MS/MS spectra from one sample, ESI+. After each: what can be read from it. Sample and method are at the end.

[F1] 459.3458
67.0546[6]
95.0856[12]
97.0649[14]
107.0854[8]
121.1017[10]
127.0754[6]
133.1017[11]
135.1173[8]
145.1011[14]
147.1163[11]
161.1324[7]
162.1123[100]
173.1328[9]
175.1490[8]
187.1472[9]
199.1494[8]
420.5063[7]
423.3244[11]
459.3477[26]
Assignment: Ion formula probably C29H47O4+. Observed at 4.8 min.

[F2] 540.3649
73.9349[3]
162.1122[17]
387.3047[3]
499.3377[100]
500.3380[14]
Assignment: Ion formula probably C26H55NO8P+. (p = 0.66). Observed at 4.7 min.
Peak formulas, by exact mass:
  m/z 499.3377 C24H52O8P+ (C2H3N lost)
  m/z 162.1122 C7H16NO3+

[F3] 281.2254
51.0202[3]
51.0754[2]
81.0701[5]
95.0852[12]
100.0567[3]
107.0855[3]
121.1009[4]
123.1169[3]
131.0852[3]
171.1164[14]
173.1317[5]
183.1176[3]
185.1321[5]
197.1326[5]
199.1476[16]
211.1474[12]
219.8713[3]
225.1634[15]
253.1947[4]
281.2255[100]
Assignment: Likely formula C21H32O2 ([M+H-2H2O]+, ion C21H29+). A better scan would help confirm this. (p = 0.71). Observed at 5.3 min.
Chance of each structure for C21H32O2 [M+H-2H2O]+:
  pregnenolone, CC(=O)C1CCC2C3CC=C4CC(O)CCC4(C)C3CCC12C 30%
  C=CC1(O)CCC2C3CC=C4CC(O)CCC4(C)C3CCC21C 6%
  C=CC12CCC(O)CC1=CCC1C2CCC2(C)C1CCC2(C)O 3%
  other 61%
Peak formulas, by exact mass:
  m/z 281.2255 C21H29+ (precursor)
  m/z 253.1947 C19H25+ (C2H4 lost)
  m/z 225.1634 C17H21+ (C4H8 lost)
  m/z 211.1474 C16H19+ (C5H10 lost)
  m/z 199.1476 C15H19+ (C6H10 lost)
  m/z 197.1326 C15H17+ (C6H12 lost)
  m/z 185.1321 C14H17+ (C7H12 lost)
  m/z 173.1317 C13H17+
  m/z 171.1164 C13H15+
  m/z 131.0852 C10H11+
  m/z 123.1169 C9H15+
  m/z 121.1009 C9H13+
  m/z 107.0855 C8H11+
  m/z 95.0852 C7H11+
  m/z 81.0701 C6H9+

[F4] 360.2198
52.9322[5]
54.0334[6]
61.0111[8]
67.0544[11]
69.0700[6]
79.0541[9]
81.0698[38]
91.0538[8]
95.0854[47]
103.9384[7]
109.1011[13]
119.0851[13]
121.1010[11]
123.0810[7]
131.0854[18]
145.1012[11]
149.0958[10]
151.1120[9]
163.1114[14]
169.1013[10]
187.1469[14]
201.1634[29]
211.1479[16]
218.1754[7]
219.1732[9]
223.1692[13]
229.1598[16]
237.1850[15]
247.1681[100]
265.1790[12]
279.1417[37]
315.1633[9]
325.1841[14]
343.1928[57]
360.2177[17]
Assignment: Ion formula probably C18H34NO4S+. (p = 0.76). Observed at 4.3 min.
Peak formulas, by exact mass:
  m/z 360.2177 C18H34NO4S+ (precursor)
  m/z 343.1928 C18H31O4S+ (NH3 lost)
  m/z 279.1417 C16H23O2S+ (C2H11NO2 lost)
  m/z 265.1790 C16H25O3+ (C2H9NOS lost)
  m/z 247.1681 C16H23O2+
  m/z 237.1850 C15H25O2+
  m/z 223.1692 C14H23O2+
  m/z 219.1732 C15H23O+
  m/z 218.1754 C11H24NO3+
  m/z 211.1479 C16H19+
  m/z 201.1634 C15H21+
  m/z 187.1469 C14H19+
  m/z 169.1013 C13H13+
  m/z 163.1114 C11H15O+
  m/z 151.1120 C10H15O+
  m/z 149.0958 C10H13O+
  m/z 145.1012 C11H13+
  m/z 131.0854 C10H11+
  m/z 123.0810 C8H11O+
  m/z 121.1010 C9H13+
  m/z 119.0851 C9H11+
  m/z 109.1011 C8H13+
  m/z 95.0854 C7H11+
  m/z 91.0538 C7H7+
  m/z 81.0698 C6H9+
  m/z 79.0541 C6H7+
  m/z 69.0700 C5H9+
  m/z 67.0544 C5H7+
  m/z 61.0111 C2H5S+
  m/z 54.0334 C3H4N+

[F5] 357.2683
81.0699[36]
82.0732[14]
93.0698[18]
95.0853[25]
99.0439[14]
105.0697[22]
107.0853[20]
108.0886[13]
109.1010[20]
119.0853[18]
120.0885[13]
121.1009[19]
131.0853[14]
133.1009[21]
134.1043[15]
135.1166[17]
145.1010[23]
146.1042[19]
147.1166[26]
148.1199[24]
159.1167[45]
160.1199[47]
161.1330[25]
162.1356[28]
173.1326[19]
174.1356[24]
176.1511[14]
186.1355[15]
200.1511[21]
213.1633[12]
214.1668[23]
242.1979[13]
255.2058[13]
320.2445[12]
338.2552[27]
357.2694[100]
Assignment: Low-mass fragments fit 147.1166 C11H15+, 145.1010 C11H13+, 135.1166 C10H15+, 133.1009 C10H13+, 131.0853 C10H11+, 121.1009 C9H13+, 119.0853 C9H11+, 109.1010 C8H13+, 107.0853 C8H11+, 105.0697 C8H9+, 99.0439 C5H7O2+, 95.0853 C7H11+, 93.0698 C7H9+, 81.0699 C6H9+. No formula scored well. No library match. Observed at 4.5 min.

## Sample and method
Organism: Rattus norvegicus
Acquired on: Q Exactive
Setting: site MI
Material: cecum
Extract: 50% MeOH
Method: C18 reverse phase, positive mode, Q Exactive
Project: CMI - SEED - Cecum Metabolomics
